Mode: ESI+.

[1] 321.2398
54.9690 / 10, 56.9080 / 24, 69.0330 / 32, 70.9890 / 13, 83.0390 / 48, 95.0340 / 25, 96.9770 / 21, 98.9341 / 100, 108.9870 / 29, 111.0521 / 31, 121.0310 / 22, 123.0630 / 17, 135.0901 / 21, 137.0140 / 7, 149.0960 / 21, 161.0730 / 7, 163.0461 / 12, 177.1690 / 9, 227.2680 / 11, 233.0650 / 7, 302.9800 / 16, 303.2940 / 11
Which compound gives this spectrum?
No confident match or formula. RT = 56.3 min

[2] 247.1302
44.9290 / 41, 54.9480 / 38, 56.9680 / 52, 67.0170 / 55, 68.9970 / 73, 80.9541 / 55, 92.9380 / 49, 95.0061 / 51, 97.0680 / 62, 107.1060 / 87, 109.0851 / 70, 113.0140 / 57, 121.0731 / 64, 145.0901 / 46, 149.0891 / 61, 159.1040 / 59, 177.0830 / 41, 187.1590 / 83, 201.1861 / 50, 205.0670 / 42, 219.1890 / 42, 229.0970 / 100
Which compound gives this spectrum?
Ion formula probably C13H20NaO3+. Another ion of the same compound would help confirm this. Much of the strong signal is not assigned to this ion. RT = 56.3 min

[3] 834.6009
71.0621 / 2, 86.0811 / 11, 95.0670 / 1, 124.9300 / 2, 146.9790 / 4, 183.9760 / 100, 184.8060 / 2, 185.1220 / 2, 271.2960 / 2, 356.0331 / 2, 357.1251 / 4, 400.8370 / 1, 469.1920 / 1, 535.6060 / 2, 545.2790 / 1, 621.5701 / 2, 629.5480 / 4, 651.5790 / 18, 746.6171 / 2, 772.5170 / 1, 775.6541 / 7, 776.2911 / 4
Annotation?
[M+H]+ of PC 40:6, C48H84NO8P. This scan alone may not settle the call. (p = 0.90). RT = 56.3 min

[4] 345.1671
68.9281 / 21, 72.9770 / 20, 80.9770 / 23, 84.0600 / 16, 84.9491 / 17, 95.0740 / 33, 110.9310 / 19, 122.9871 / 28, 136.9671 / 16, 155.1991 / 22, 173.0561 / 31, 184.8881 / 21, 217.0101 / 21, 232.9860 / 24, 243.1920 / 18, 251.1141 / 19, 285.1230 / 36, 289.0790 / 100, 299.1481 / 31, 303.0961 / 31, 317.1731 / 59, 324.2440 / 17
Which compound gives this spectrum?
Ion formula probably C18H26NaO5+. Much of the strong signal is not assigned to this ion. RT = 56.3 min

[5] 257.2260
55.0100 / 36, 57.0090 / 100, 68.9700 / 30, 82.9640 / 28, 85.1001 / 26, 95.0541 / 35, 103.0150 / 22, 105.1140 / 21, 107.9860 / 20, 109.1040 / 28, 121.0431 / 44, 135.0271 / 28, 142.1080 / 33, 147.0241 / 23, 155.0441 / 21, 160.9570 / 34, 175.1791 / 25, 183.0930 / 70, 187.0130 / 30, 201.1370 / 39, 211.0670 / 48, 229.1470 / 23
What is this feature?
Not annotated. RT = 56.3 min

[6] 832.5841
71.0560 / 3, 86.0910 / 18, 95.0701 / 3, 146.9980 / 18, 183.9641 / 50 C2H3NO7P+, 221.0830 / 3, 239.2691 / 4, 284.8951 / 5, 299.0200 / 10, 354.8540 / 8, 355.1761 / 5, 489.1721 / 6, 506.2930 / 3, 572.3531 / 2, 575.4880 / 3, 627.7391 / 8, 635.1600 / 3, 649.5751 / 100 C41H77O5+ loss of C7H6NO3P, 650.0410 / 5, 730.6290 / 3, 773.1210 / 3, 773.5620 / 32
Annotation?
A weak lead: PC 40:7, C48H82NO8P, [M+H]+. This scan alone may not settle the call. (p = 0.69). RT = 56.3 min

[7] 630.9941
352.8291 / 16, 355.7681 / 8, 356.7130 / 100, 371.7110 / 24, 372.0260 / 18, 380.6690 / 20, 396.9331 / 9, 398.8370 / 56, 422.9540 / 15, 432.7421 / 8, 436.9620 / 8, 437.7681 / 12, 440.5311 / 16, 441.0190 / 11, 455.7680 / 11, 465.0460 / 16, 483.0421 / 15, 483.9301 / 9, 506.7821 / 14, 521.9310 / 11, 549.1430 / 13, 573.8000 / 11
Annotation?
Reads as inorganic or metal-containing ion. (p = 0.65). RT = 56.3 min

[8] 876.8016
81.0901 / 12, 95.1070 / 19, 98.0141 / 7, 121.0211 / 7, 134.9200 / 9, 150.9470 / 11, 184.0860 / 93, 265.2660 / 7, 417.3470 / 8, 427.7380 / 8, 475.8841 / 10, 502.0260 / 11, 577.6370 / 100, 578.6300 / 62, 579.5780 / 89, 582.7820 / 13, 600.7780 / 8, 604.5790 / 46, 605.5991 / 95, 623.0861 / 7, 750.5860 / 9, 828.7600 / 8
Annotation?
Ion formula probably C55H106NO6+. RT = 56.3 min

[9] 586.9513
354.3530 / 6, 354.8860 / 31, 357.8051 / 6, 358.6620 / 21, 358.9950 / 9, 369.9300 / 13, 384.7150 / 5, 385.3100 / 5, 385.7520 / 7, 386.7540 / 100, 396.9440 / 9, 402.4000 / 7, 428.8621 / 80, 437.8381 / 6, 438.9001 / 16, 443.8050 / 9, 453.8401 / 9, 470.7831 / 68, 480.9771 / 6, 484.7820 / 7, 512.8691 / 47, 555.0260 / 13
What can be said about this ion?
Reads as inorganic or metal-containing ion. (p = 0.65). RT = 56.3 min

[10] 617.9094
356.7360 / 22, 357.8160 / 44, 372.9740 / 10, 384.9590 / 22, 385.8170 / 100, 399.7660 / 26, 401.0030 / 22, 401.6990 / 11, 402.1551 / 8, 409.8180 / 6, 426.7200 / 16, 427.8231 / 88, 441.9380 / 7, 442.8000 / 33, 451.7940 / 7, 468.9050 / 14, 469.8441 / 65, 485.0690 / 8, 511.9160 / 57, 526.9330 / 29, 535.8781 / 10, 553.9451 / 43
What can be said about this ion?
Reads as inorganic or metal-containing ion. (p = 0.65). RT = 56.3 min

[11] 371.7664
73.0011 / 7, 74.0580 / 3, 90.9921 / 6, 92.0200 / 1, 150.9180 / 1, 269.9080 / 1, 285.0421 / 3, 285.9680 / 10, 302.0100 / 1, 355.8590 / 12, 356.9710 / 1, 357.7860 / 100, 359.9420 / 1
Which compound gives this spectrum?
Reads as inorganic or metal-containing ion. (p = 0.65). RT = 56.3 min

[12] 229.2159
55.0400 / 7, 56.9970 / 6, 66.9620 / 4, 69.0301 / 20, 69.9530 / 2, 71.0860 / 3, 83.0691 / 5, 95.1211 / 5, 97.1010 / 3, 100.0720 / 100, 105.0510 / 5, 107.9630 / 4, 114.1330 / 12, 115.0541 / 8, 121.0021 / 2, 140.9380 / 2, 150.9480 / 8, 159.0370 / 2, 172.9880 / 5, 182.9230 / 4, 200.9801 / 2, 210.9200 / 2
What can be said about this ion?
Unassigned. RT = 56.3 min

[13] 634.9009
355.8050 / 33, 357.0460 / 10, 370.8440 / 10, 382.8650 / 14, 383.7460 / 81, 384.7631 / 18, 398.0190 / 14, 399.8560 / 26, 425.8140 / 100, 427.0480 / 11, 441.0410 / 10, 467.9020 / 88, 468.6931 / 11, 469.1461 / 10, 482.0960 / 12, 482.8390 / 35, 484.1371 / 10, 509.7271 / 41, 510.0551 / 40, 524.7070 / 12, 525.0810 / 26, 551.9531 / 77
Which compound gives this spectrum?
Reads as inorganic or metal-containing ion. (p = 0.65). RT = 56.3 min

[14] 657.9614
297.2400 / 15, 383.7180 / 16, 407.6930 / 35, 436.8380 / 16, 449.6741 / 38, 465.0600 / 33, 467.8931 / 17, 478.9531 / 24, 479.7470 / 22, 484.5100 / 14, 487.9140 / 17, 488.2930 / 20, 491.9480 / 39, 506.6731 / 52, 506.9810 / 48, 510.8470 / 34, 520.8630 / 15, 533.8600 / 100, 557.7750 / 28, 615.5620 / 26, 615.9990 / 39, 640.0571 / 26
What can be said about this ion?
Reads as inorganic or metal-containing ion. (p = 0.65). RT = 56.3 min

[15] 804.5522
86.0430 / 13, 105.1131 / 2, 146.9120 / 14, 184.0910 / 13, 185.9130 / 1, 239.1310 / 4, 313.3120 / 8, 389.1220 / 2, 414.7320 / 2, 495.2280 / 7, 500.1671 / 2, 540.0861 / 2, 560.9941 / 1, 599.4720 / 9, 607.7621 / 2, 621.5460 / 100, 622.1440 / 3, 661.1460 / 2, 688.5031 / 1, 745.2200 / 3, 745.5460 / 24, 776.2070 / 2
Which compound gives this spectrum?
Probably PC 36:4, C44H80NO8P, as [M+Na]+. Another ion of the same compound would help confirm this. (p = 0.80). RT = 56.3 min

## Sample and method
Source: Homo sapiens
Acquired on: Orbitrap Eclipse
Preparation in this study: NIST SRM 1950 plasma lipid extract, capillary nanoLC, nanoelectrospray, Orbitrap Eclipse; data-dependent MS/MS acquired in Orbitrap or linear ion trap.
Method: MS/MS in quadrupole linear ion trap
Material: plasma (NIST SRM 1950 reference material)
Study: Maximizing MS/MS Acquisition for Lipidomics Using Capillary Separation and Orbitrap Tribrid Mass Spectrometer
